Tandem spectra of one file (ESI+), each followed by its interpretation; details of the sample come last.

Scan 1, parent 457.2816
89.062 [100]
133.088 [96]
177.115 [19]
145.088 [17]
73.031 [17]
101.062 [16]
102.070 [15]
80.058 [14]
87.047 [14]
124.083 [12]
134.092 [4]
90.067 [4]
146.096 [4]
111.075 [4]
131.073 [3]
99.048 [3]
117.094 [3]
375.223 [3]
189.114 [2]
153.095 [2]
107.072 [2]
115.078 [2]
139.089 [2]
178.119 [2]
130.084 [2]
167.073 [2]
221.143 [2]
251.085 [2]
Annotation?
By mass alone: 101.062 C5H9O2+, 89.062 C4H9O2+, 87.047 C4H7O2+, 73.031 C3H5O2+. Possible markers: 89.062 (polyethylene glycol unit). No confident formula. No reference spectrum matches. It comes off at 4.1 min.

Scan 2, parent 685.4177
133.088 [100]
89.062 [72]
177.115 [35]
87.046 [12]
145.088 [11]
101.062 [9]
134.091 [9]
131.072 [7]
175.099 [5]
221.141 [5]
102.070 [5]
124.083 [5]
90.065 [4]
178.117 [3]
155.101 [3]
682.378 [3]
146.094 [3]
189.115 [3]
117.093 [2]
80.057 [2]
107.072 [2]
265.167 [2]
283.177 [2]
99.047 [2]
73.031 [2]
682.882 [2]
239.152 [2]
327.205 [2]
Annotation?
By mass alone: 89.062 C4H9O2+, 87.046 C4H7O2+. Possible markers: 89.062 (polyethylene glycol unit). No confident formula. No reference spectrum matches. It comes off at 4.1 min.

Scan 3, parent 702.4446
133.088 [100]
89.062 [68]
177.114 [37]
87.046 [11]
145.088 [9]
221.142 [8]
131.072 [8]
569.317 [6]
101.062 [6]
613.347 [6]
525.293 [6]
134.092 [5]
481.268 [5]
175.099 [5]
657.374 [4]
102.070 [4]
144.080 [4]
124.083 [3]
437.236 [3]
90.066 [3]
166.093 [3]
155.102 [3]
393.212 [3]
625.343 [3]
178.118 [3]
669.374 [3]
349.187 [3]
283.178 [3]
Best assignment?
By mass alone: 89.062 C4H9O2+, 87.046 C4H7O2+. Possible markers: 89.062 (polyethylene glycol unit). No confident formula. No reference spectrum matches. It comes off at 4.1 min.

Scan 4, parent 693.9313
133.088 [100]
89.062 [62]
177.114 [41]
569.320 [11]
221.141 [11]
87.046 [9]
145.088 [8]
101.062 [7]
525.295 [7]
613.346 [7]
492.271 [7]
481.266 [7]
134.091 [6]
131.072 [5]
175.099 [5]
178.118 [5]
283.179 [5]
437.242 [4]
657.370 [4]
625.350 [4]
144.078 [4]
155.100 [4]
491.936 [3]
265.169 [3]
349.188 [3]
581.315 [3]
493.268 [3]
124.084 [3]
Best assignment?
By mass alone: 89.062 C4H9O2+, 87.046 C4H7O2+. Possible markers: 89.062 (polyethylene glycol unit). No confident formula. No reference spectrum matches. It comes off at 4.1 min.

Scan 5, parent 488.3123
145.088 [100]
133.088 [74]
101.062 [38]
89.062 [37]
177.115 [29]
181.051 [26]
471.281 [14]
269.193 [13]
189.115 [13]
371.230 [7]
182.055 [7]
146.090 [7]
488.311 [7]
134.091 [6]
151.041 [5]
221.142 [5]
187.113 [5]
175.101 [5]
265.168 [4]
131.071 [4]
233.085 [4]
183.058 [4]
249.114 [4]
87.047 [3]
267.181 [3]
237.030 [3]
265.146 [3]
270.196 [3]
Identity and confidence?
[M+NH4]+ of C21H42O11; best candidate, uncertain: CCOC(=O)CCOCCOCCOCCOCCOCCOCCOCCOCCO. It comes off at 3.3 min.
Peak assignments: 101.062 C5H9O2+ | 145.088 C7H13O3+ | 151.041 C8H7O3+ | 181.051 C9H9O4+ | 187.113 C13H15O+ | 189.115 C9H17O4+ | 221.142 C10H21O5+ | 265.168 C12H25O6+ | 371.230 C16H35O9+ loss of C5H11NO2 | 471.281 C21H43O11+ loss of NH3 | 488.311 C21H46NO11+ (precursor)
Chance of each structure for C21H42O11 [M+NH4]+: CCOC(=O)CCOCCOCCOCCOCCOCCOCCOCCOCCO: 0.61 | something else: 0.39

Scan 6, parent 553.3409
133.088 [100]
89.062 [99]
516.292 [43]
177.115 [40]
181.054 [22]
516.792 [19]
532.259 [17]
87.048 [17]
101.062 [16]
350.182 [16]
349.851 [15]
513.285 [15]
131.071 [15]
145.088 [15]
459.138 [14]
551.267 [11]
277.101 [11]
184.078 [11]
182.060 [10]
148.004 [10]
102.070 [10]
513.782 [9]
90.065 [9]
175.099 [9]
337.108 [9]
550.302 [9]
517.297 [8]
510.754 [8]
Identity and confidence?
Best ion formula, uncertain: C28H50NaO9+. The call may need more than this one scan. It comes off at 3.9 min.
Peak assignments: 89.062 C4H9O2+ | 101.062 C5H9O2+ | 131.071 C6H11O3+ | 145.088 C7H13O3+ | 175.099 C8H15O4+

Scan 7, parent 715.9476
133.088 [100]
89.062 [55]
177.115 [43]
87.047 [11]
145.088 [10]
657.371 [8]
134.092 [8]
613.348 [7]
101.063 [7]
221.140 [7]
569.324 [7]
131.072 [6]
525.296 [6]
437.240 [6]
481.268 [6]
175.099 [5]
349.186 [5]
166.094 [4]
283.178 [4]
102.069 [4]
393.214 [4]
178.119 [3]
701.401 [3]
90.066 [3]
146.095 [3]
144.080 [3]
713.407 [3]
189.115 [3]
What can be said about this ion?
By mass alone: 89.062 C4H9O2+, 87.047 C4H7O2+. Possible markers: 89.062 (polyethylene glycol unit). No confident formula. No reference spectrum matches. It comes off at 4.1 min.

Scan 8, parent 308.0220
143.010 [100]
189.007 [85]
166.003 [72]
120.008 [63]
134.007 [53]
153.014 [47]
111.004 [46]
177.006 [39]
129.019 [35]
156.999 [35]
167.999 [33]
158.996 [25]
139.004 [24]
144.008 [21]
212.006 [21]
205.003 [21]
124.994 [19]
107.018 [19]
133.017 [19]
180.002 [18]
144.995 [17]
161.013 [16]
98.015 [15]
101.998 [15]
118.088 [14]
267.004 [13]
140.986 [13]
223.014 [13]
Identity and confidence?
Probably not a sample metabolite as such: calcium adduct ion, CaC9H15NO6Cl+. It comes off at 0.3 min.

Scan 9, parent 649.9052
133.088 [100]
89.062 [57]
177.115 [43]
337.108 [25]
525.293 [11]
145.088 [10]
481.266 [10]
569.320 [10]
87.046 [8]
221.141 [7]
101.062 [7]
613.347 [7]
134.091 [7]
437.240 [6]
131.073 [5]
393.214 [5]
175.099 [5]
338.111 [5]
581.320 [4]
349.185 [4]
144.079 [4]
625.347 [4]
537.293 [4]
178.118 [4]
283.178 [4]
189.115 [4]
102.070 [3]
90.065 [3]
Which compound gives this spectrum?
By mass alone: 89.062 C4H9O2+, 87.046 C4H7O2+. Possible markers: 89.062 (polyethylene glycol unit). No confident formula. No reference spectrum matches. It comes off at 4.0 min.

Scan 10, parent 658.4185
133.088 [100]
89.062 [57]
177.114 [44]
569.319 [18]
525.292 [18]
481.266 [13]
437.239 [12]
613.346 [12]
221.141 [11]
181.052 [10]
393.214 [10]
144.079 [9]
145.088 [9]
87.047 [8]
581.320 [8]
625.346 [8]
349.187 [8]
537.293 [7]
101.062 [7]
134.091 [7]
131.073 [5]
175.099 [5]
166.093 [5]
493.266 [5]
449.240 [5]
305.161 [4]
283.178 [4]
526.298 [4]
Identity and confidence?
By mass alone: 89.062 C4H9O2+, 87.047 C4H7O2+. Possible markers: 89.062 (polyethylene glycol unit). Candidate ion formulas, none certain: C34H60NO11+, score 0.24. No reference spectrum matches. It comes off at 4.0 min.

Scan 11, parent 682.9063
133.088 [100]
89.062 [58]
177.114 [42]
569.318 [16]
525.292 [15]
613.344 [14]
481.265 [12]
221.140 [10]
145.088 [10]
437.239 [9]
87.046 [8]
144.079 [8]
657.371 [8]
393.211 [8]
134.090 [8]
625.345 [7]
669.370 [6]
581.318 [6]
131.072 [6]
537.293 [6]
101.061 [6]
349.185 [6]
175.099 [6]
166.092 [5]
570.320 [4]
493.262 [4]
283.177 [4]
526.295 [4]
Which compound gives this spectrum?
By mass alone: 89.062 C4H9O2+, 87.046 C4H7O2+. Possible markers: 89.062 (polyethylene glycol unit). No confident formula. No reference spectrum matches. It comes off at 4.1 min.

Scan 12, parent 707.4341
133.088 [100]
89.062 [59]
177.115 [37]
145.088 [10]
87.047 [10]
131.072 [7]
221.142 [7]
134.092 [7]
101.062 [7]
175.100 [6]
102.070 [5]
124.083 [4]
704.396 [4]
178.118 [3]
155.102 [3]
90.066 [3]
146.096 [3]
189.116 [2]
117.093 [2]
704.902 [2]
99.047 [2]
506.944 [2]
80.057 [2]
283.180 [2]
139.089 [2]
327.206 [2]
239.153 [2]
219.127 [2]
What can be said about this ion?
By mass alone: 101.062 C5H9O2+, 89.062 C4H9O2+, 87.047 C4H7O2+. Possible markers: 89.062 (polyethylene glycol unit). No confident formula. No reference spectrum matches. It comes off at 4.1 min.

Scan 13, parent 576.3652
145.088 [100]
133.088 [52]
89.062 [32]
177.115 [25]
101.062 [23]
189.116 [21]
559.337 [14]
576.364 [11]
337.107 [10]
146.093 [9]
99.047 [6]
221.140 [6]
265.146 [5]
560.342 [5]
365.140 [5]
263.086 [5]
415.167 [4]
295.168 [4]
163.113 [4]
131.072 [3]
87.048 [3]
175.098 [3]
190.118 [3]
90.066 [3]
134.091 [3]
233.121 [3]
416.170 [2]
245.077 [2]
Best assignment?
Precursor loses NH3 to 559.337. By mass alone: 101.062 C5H9O2+, 99.047 C5H7O2+, 89.062 C4H9O2+. Possible markers: 89.062 (polyethylene glycol unit). Candidate ion formulas, none certain: C31H50N3O7+, score 0.38. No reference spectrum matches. It comes off at 3.5 min.

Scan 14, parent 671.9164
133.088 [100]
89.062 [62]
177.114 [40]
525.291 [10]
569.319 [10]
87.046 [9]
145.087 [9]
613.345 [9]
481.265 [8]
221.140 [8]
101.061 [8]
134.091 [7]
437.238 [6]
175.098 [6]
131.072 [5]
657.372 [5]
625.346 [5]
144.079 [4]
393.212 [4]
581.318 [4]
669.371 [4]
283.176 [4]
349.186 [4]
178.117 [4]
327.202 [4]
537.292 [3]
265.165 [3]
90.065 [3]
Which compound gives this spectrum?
By mass alone: 89.062 C4H9O2+, 87.046 C4H7O2+. Possible markers: 89.062 (polyethylene glycol unit). No confident formula. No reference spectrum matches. It comes off at 4.1 min.

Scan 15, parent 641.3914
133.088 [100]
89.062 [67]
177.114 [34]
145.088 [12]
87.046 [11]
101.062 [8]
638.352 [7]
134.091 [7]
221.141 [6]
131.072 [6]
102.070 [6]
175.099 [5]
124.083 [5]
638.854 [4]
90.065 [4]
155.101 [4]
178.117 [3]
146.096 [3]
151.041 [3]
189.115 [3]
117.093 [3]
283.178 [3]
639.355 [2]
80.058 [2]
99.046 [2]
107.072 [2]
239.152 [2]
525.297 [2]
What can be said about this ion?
By mass alone: 89.062 C4H9O2+, 87.046 C4H7O2+. Possible markers: 89.062 (polyethylene glycol unit). No confident formula. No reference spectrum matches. It comes off at 4.0 min.

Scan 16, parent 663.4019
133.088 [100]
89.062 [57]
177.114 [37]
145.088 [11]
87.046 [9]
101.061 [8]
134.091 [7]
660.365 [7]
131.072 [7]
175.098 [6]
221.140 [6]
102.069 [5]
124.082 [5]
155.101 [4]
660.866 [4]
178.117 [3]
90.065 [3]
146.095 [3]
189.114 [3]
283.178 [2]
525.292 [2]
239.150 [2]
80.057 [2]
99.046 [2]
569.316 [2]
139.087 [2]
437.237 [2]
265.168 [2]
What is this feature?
By mass alone: 89.062 C4H9O2+, 87.046 C4H7O2+. Possible markers: 89.062 (polyethylene glycol unit). No confident formula. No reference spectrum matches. It comes off at 4.0 min.

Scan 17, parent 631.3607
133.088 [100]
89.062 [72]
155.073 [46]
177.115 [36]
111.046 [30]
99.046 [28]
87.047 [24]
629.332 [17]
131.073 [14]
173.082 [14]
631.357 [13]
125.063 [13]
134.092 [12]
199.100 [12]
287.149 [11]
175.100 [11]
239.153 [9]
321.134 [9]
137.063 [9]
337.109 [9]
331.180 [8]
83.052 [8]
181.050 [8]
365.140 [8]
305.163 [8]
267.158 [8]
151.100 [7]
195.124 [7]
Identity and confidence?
Ion C28H55O15+, likely [M+H]+ of C28H54O15; structure open. It comes off at 3.4 min.
Peak assignments: 83.052 C5H7O+ | 89.062 C4H9O2+ | 99.046 C5H7O2+ | 111.046 C6H7O2+ | 131.073 C6H11O3+ | 151.100 C6H15O4+ | 155.073 C8H11O3+ | 173.082 C8H13O4+ | 175.100 C8H15O4+ | 181.050 C9H9O4+ | 195.124 C8H19O5+ | 199.100 C10H15O4+ | 239.153 C10H23O6+ | 267.158 C15H23O4+ | 287.149 C14H23O6+ | 305.163 C14H25O7+ | 331.180 C16H27O7+ | 337.109 C20H17O5+ | 631.357 C28H55O15+ (precursor)
Chance of each structure for C28H54O15 [M+H]+: OCCOCCOCCOCCOCCOCCOC1COC2C(OCCOCCOCCOCCOCCO)COC12 (in silico): 0.05 | O=C(O)CCCCC(=O)OCCOCCOCCOCCOCCOCCOCCOCCOCCOCCOCCO: 0.04 | O=C(CCCCC(=O)OCCOCCOCCOCCOCCOCCO)OCCOCCOCCOCCOCCO (in silico): 0.03 | something else: 0.88

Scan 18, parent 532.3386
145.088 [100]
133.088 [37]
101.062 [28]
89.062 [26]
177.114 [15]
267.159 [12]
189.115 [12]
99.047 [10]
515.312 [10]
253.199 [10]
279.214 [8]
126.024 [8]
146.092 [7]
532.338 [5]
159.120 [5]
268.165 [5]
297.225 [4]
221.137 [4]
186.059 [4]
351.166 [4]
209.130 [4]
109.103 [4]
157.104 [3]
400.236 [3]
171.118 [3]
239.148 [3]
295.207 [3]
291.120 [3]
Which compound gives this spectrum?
[M+NH4]+ of C23H46O12; best candidate, uncertain: CCOC(=O)CCOCCOCCOCCOCCOCCOCCOCCOCCOCCO. It comes off at 3.4 min.
Peak assignments: 89.062 C4H9O2+ | 101.062 C5H9O2+ | 145.088 C7H13O3+ | 186.059 C11H8NO2+ | 189.115 C9H17O4+ | 253.199 C19H25+ | 267.159 C15H23O4+ | 279.214 C21H27+ | 515.312 C23H47O12+ loss of NH3 | 532.338 C23H50NO12+ (precursor)
Chance of each structure for C23H46O12 [M+NH4]+: CCOC(=O)CCOCCOCCOCCOCCOCCOCCOCCOCCOCCO: 0.59 | OCCOCCOCCOCCOCCOCCOCCOCCOCCOCCOCC1CO1: 0.06 | something else: 0.35

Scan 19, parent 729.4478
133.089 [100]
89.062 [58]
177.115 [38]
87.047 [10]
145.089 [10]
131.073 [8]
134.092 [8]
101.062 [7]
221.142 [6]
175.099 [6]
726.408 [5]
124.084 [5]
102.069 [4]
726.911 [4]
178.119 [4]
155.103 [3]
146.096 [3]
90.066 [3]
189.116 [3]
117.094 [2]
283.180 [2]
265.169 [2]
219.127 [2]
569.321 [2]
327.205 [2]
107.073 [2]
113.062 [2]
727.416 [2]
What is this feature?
By mass alone: 89.062 C4H9O2+, 87.047 C4H7O2+. Possible markers: 89.062 (polyethylene glycol unit). No confident formula. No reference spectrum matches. It comes off at 4.1 min.

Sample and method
Species: Homo sapiens
Mass spectrometer: maXis
Preparation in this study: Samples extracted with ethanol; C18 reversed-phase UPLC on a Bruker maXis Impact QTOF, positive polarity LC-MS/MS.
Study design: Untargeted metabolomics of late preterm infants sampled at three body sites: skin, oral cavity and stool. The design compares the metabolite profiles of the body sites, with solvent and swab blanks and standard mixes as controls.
Run details: clinical group: healthy late preterm infant; material: feces; method: C18 RP-UPLC maXis Impact positive mode
Keywords: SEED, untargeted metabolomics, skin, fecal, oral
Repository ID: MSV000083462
